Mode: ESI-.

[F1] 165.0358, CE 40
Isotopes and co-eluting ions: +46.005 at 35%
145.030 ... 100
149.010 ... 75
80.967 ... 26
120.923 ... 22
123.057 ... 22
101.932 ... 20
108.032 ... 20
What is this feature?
Mass differences fit HF to 145.030. Retention 12.3 min.

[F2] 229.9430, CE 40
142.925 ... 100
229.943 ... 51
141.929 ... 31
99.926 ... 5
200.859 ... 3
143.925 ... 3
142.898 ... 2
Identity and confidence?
Likely inorganic or metal-containing ion. Confidence 0.80. Retention 12.3 min.

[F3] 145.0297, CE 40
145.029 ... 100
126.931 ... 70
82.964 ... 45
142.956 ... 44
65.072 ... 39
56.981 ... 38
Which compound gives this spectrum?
Ion formula C9H5O2-; adduct and structure open. Much of the strong signal is not assigned to this ion. Retention 12.3 min.

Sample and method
MS platform: Thermo Q Exactive HF hybrid Orbitrap
Run details: run type: pooled QC; material: Brain cortex; chromatography: Reversed phase; Thermo Hypersil GOLD aQ (100 x 2.1mm,1.9um)
Title: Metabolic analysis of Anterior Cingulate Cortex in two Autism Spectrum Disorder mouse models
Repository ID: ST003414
